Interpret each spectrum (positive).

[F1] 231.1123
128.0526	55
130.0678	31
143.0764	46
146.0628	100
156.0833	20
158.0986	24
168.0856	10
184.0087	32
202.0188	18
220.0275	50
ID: Likely formula C13H14N2O2 ([M+H]+, ion C13H15N2O2+). Much of the strong signal is not assigned to this ion. Retention 189 s.

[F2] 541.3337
136.0773	17
186.0881	10	C7H12N3O3+
191.0737	23	C14H9N+•
215.1398	14	C10H19N2O3+
263.1361	8	C9H19N4O5+
371.1721	8	C19H23N4O4+
377.2507	14	C26H33O2+
480.4717	8
539.3283	8
541.3367	100	C30H45N4O5+ precursor
ID: Tentative composition C30H45N4O5+. This scan alone may not settle the call. Confidence 0.70. Retention 205 s.

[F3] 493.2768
110.0772	17
119.0512	23
120.0859	12
155.1200	48
193.1093	18	C9H13N4O+
214.1933	17
229.2022	24	C11H25N4O+
251.0697	42	C16H11O3+
265.0862	100	C17H13O3+
493.2820	67	C28H37N4O4+ precursor
ID: Tentatively O=C1CC2NCCCNCCCCN(CCCN1)C(=O)C1c3c(cccc32)OC1c1ccc(O)cc1 or a related isomer (C28H36N4O4, [M+H]+). Confidence 0.50. Retention 202 s.
Ranked candidates for C28H36N4O4 [M+H]+: O=C1C2c3cc(ccc3OC2c2ccc(O)cc2)C2CC(O)=NCCCN1CCCCNCCCN2 27% | O=C1CC2NCCCNCCCCN(CCCN1)C(=O)C=Cc1ccc(O)c(c1)Oc1ccc2cc1 15% | O=C1CC2NCCCNCCCCN(CCCN1)C(=O)C1c3c(cccc32)OC1c1ccc(O)cc1 14% | something else 44%

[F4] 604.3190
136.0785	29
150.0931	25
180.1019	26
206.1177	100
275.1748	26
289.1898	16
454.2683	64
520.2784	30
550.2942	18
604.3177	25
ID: Mass differences fit 3 H2O to 550.2942. Formula: undetermined. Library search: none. Retention 205 s.

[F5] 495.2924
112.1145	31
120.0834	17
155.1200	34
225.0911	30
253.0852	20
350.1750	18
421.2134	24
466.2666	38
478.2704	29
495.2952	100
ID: The ion is C28H39N4O4+. This scan alone may not settle the call. Retention 191 s.

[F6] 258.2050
79.0580	6
95.0906	14
105.0759	6
194.1932	7
222.1858	68	C14H24NO+ loss of 2 H2O
223.1901	9
240.1961	100	C14H26NO2+ loss of H2O
241.1993	12
254.9582	8
258.2068	17	C14H28NO3+ precursor
ID: Likely formula C14H27NO3 ([M+H]+, ion C14H28NO3+). Confidence 0.89. Retention 200 s.
Ranked candidates for C14H27NO3 [M+H]+: CC1NC(CCCCCCCC(=O)O)CCC1O 12% | something else 88%

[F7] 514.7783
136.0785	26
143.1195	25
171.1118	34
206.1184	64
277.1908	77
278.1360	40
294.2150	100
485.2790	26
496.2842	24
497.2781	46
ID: Formula: undetermined. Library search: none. Retention 203 s.

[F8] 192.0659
91.0593	10
101.0434	5	C5H9S+ loss of C2H5NO3
104.0548	8
117.0601	6
118.0678	8	C5H12NS+ loss of C2H2O3
128.0526	100	C6H10NS+ loss of CH2O2 + H2O
129.0523	18
132.0472	12	C5H10NOS+ loss of C2H4O2
146.0626	62	C6H12NOS+ loss of CH2O2
147.0646	8
ID: Tentatively N-acetyl-dl-methionine, CSCCC(NC(C)=O)C(=O)O (C7H13NO3S, [M+H]+). Class: Carboxylic acids and derivatives. Confidence 0.51. Retention 190 s.
Ranked candidates for C7H13NO3S [M+H]+: N-acetyl-dl-methionine, CSCCC(NC(C)=O)C(=O)O 51% | CC(=O)CNC(CCS)C(=O)O 5% | something else 44%

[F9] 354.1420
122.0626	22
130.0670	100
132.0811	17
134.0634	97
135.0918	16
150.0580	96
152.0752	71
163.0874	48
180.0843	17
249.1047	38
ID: Tentative composition C19H20N3O4+. This scan alone may not settle the call. Much of the strong signal is not assigned to this ion. Retention 198 s.

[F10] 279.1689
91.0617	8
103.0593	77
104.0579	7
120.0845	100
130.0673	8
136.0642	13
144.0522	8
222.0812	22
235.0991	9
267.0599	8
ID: The ion is C15H23N2O3+. Much of the strong signal is not assigned to this ion. Retention 204 s.

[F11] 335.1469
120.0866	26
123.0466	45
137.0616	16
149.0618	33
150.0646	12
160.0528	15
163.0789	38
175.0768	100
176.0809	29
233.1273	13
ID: Likely formula C18H22O6 ([M+H]+, ion C18H23O6+). Much of the strong signal is not assigned to this ion. Retention 196 s.

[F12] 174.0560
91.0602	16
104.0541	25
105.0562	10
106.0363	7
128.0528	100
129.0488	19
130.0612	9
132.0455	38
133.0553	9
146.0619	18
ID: Mass differences fit CO to 146.0619, C2H2O to 132.0455, CH2O2 to 128.0528. Formula: undetermined. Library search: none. Retention 193 s.

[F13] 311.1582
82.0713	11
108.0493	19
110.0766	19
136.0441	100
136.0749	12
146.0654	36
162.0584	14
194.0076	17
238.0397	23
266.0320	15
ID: Formula: undetermined. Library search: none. Retention 189 s.

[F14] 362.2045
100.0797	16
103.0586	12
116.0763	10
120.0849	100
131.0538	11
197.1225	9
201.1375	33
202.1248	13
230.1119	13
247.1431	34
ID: Tentative composition C19H28N3O4+. This scan alone may not settle the call. Much of the strong signal is not assigned to this ion. Retention 201 s.

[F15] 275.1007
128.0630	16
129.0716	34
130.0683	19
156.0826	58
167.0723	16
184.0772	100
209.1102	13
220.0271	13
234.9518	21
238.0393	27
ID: Formula: undetermined. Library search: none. Retention 194 s.

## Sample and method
Source: Mus musculus
Mass spectrometer: maXis 4G
Time: time point 2
Treatment: vehicle
Extract: methanol-water (7:3)
Material: feces
Title: Bile acids gavage experiment
Keywords: bile acids, mice
Accession: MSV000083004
